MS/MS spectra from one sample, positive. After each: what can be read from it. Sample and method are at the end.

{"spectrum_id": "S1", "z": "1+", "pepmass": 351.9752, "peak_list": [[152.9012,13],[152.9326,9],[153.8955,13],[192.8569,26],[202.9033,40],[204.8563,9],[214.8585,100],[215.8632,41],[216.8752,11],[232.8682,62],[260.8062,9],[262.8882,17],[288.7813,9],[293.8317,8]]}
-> Likely inorganic or metal-containing ion. Retention time: 7.9 min.

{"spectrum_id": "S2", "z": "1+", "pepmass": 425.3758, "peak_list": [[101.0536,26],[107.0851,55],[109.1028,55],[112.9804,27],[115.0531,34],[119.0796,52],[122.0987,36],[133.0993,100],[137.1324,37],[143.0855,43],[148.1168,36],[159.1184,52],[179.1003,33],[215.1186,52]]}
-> Ion formula probably C30H49O+. A better scan would help confirm this. Much of the strong signal is not assigned to this ion. Retention time: 38.2 min.

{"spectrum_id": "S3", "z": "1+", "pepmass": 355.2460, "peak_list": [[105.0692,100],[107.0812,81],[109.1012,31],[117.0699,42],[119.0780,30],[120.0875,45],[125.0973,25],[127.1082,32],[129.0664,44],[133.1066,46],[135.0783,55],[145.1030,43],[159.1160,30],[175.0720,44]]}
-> Ion formula C20H35O5+; adduct and structure open. A better scan would help confirm this. Much of the strong signal is not assigned to this ion. Retention time: 28.2 min.

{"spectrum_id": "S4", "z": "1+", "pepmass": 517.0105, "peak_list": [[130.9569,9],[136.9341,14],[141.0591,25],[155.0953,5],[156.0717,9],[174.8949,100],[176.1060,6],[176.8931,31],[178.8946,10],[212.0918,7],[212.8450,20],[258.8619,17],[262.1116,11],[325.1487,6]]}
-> Likely inorganic or metal-containing ion. A better scan would help confirm this. Retention time: 2.5 min.

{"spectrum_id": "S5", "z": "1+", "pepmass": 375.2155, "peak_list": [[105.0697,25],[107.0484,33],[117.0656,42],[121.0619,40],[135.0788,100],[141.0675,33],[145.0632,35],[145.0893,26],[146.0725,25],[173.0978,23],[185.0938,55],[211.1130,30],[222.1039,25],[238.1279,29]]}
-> Ion formula C22H31O5+; adduct and structure open. Much of the strong signal is not assigned to this ion. Retention time: 20.8 min.

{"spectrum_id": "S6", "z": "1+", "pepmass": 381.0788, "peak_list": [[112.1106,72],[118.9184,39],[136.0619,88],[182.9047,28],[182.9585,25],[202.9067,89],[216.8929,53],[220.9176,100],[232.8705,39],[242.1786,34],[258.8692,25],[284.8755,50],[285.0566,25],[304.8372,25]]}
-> Likely inorganic or metal-containing ion. Retention time: 2.9 min.

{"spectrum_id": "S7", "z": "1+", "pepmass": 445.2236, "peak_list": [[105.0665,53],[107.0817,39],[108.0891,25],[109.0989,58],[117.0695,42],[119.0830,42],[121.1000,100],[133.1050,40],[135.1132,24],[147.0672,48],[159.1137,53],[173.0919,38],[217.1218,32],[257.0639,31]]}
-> Ion formula probably C25H33O7+. A better scan would help confirm this. Much of the strong signal is not assigned to this ion. Retention time: 34.8 min.

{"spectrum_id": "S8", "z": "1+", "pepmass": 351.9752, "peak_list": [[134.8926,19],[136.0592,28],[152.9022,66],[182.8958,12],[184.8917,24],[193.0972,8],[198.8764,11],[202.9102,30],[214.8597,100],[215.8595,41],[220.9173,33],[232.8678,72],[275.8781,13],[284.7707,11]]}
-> Likely inorganic or metal-containing ion. Retention time: 4.3 min.

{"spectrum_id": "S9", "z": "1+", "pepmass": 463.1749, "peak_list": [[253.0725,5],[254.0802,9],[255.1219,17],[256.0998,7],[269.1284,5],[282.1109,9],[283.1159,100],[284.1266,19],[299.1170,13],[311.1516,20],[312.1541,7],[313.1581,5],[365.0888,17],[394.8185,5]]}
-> Ion formula probably C20H27N6O5S+. A better scan would help confirm this. Retention time: 21.1 min.
Structure candidates for C20H26N6O5S [M+H]+, most likely first: CCCc1nc(C)c2c(=O)[nH]c(-c3cc(S(=O)(=O)NCCNC=O)ccc3OCC)nn12 (in silico) 0.13; something else 0.87
Annotated peaks: 299.1170 = C12H19N4O3S+ (C8H8N2O2 lost); 256.0998 = C12H18NO3S+; 255.1219 = C13H19O5+; 253.0725 = C13H9N4O2+

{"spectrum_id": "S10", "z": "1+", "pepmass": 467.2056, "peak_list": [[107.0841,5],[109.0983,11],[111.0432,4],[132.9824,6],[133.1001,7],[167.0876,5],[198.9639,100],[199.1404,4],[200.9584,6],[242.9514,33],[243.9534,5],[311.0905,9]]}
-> Ion formula probably C25H32NaO7+. Another ion of the same compound would help confirm this. Much of the strong signal is not assigned to this ion. Retention time: 34.8 min.

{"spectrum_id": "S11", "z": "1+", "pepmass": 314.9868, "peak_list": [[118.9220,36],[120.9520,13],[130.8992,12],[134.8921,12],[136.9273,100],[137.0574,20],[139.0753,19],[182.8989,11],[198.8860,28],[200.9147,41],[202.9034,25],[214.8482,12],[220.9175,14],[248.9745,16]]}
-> Likely inorganic or metal-containing ion. Retention time: 2.6 min.

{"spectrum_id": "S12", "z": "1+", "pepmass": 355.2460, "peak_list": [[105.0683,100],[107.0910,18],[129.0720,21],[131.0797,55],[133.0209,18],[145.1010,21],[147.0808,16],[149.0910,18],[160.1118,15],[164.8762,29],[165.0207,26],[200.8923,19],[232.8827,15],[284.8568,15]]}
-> Ion formula C20H35O5+; adduct and structure open. A better scan would help confirm this. Much of the strong signal is not assigned to this ion. Retention time: 28.9 min.

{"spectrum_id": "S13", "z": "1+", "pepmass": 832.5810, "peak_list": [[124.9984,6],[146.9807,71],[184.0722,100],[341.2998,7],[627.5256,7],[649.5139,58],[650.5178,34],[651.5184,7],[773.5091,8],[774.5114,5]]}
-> Ion formula probably C46H84NNaO8P+. Class: Glycerophospholipids. Retention time: 36.9 min.
Annotated peaks: 773.5091 = C43H75NaO8P+ (C3H9N lost); 184.0722 = C9H12O4+•

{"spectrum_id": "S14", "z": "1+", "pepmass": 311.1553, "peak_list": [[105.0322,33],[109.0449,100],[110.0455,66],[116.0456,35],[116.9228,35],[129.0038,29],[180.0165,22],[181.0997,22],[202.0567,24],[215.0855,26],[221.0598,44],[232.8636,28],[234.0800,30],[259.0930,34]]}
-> [M+H]+ of C19H19FN2O; best candidate, uncertain: N-desmethyl-citalopram, CNCCCC1(c2ccc(F)cc2)OCc2cc(C#N)ccc21. Much of the strong signal is not assigned to this ion. Retention time: 16.1 min.

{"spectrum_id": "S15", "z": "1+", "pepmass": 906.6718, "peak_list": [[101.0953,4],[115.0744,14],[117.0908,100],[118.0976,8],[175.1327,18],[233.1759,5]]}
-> Likely CC(O)COC(C)COC(C)COC(C)COC(C)COC(C)COC(C)COC(C)COC(C)COC(C)COC(C)COC(C)COC(C)COC(C)COC(C)CO (C45H92O16, [M+NH4]+). Class: Organooxygen compounds. Retention time: 35.6 min.
Structure candidates for C45H92O16 [M+NH4]+, most likely first: CC(O)COC(C)COC(C)COC(C)COC(C)COC(C)COC(C)COC(C)COC(C)COC(C)COC(C)COC(C)COC(C)COC(C)COC(C)CO 0.75; something else 0.25
Annotated peaks: 175.1327 = C9H19O3+; 117.0908 = C6H13O2+; 115.0744 = C6H11O2+; 101.0953 = C6H13O+

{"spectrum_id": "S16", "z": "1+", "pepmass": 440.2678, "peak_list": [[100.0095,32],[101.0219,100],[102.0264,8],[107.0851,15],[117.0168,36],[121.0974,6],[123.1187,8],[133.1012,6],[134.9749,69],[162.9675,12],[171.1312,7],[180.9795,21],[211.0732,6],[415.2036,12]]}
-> Ion formula probably C20H42NO7S+. Retention time: 34.9 min.

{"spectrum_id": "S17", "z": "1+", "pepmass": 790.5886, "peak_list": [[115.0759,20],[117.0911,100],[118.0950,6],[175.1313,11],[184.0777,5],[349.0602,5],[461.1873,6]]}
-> [M+NH4]+ of C39H80O14; best candidate, uncertain: CC(O)COC(C)COC(C)COC(C)COC(C)COC(C)COC(C)COC(C)COC(C)COC(C)COC(C)COC(C)COC(C)CO. Retention time: 35.0 min.
Structure candidates for C39H80O14 [M+NH4]+, most likely first: CC(O)COC(C)COC(C)COC(C)COC(C)COC(C)COC(C)COC(C)COC(C)COC(C)COC(C)COC(C)COC(C)CO 0.70; something else 0.30
Annotated peaks: 117.0911 = C6H13O2+; 115.0759 = C6H11O2+

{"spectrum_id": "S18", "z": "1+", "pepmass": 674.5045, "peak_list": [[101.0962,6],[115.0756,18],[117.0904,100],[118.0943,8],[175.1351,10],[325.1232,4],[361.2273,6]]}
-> [M+NH4]+ of C33H68O12; best candidate, uncertain: PPG (11), CC(O)COC(C)COC(C)COC(C)COC(C)COC(C)COC(C)COC(C)COC(C)COC(C)COC(C)CO. Class: Organooxygen compounds. A better scan would help confirm this. Retention time: 34.5 min.
Structure candidates for C33H68O12 [M+NH4]+, most likely first: PPG (11), CC(O)COC(C)COC(C)COC(C)COC(C)COC(C)COC(C)COC(C)COC(C)COC(C)COC(C)CO 0.62; something else 0.38
Annotated peaks: 117.0904 = C6H13O2+; 115.0756 = C6H11O2+; 101.0962 = C6H13O+

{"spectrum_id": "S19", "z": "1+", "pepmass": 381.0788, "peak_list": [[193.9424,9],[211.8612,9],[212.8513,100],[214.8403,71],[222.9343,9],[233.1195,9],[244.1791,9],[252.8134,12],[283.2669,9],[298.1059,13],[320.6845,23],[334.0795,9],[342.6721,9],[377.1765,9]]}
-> Likely inorganic or metal-containing ion. Retention time: 2.0 min.

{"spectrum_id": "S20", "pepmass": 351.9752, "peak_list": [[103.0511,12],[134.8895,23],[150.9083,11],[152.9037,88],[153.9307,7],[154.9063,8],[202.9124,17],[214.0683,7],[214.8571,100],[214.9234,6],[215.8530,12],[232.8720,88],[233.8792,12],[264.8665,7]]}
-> Likely inorganic or metal-containing ion. Retention time: 5.1 min.

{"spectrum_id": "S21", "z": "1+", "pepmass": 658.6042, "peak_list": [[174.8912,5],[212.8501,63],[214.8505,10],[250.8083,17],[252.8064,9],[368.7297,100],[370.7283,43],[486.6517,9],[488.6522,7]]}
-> Likely inorganic or metal-containing ion. Retention time: 2.0 min.

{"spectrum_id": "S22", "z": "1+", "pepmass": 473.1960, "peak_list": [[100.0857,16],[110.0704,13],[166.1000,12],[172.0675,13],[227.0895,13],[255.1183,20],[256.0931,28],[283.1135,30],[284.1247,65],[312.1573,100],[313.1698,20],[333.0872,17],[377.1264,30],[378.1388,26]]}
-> Ion formula probably C22H29N6O4S+. Retention time: 18.5 min.

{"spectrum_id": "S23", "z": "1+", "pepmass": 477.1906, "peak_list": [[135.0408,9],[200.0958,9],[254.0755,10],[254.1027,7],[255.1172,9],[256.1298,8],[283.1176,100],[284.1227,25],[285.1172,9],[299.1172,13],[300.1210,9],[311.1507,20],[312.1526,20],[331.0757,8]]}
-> Ion formula probably C21H29N6O5S+. Retention time: 24.1 min.
Annotated peaks: 331.0757 = C16H15N2O4S+ (C5H14N4O lost); 312.1526 = C18H22N3S+ (C3H7N3O5 lost); 311.1507 = C17H19N4O2+ (C4H10N2O3S lost); 285.1172 = C15H17N4S+ (C6H12N2O5 lost); 283.1176 = C7H19N6O4S+ (C14H10O lost); 256.1298 = C11H18N3O4+; 254.0755 = C14H12N3S+; 200.0958 = C7H14N5S+

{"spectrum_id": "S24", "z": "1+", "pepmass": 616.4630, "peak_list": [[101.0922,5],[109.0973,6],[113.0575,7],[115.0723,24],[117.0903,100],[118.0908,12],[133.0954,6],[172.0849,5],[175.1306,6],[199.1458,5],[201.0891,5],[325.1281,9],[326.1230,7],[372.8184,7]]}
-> Ion formula probably C30H66NO11+. Retention time: 34.2 min.
Structure candidates for C30H62O11 [M+NH4]+, most likely first: PPG (10), CC(O)COC(C)COC(C)COC(C)COC(C)COC(C)COC(C)COC(C)COC(C)COC(C)CO 0.31; something else 0.69
Annotated peaks: 117.0903 = C6H13O2+

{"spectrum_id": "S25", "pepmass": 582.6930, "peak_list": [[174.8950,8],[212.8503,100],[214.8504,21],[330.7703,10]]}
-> Likely inorganic or metal-containing ion. Retention time: 2.2 min.

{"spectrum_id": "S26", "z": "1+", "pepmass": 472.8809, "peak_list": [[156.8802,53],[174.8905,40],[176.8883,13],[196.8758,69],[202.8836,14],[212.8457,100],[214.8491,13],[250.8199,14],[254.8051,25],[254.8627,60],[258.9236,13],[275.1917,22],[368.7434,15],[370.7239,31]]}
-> Likely inorganic or metal-containing ion. Retention time: 1.8 min.

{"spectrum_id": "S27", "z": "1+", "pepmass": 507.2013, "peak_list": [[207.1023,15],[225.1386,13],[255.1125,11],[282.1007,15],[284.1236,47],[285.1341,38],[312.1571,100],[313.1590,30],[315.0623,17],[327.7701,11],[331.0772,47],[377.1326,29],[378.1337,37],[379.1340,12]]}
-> Ion C22H31N6O6S+, likely [M+H]+ of C22H30N6O6S; structure open. Retention time: 19.1 min.
Structure candidates for C22H30N6O6S [M+H]+, most likely first: CCCc1nc(C)c2c(=O)[nH]c(-c3cc(S(=O)(=O)NCCNC(=O)C(C)O)ccc3OCC)nn12 (in silico) 0.11; CCCc1nc(C)c2c(=O)[nH]c(-c3cc(S(=O)(=O)N(C)CC(=O)N(C)OC)ccc3OCC)nn12 0.05; something else 0.84
Annotated peaks: 379.1340 = C19H19N6OS+ (C3H12O5 lost); 377.1326 = C16H19N5O6+•; 331.0772 = C19H13N3OS+•; 315.0623 = C10H13N5O5S+•; 284.1236 = C12H18N3O5+; 282.1007 = C10H20NO6S+

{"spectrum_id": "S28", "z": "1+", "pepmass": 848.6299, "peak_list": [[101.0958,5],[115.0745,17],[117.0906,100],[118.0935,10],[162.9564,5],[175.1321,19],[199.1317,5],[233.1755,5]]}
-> Likely CC(O)COC(C)COC(C)COC(C)COC(C)COC(C)COC(C)COC(C)COC(C)COC(C)COC(C)COC(C)COC(C)COC(C)CO (C42H86O15, [M+NH4]+). Class: Organooxygen compounds. Retention time: 35.2 min.
Structure candidates for C42H86O15 [M+NH4]+, most likely first: CC(O)COC(C)COC(C)COC(C)COC(C)COC(C)COC(C)COC(C)COC(C)COC(C)COC(C)COC(C)COC(C)COC(C)CO 0.75; something else 0.25
Annotated peaks: 233.1755 = C12H25O4+; 175.1321 = C9H19O3+; 117.0906 = C6H13O2+; 115.0745 = C6H11O2+; 101.0958 = C6H13O+

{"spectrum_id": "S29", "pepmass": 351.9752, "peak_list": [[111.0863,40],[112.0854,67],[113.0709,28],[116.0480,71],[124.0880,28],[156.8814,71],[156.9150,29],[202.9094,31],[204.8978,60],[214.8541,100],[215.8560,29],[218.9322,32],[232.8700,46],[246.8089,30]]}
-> Likely inorganic or metal-containing ion. A better scan would help confirm this. Retention time: 1.4 min.

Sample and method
Sample origin: Homo sapiens
Instrument: 6530 QTOF
Time: 2 h
Dataset: sildenafil human invitro metabolites as time
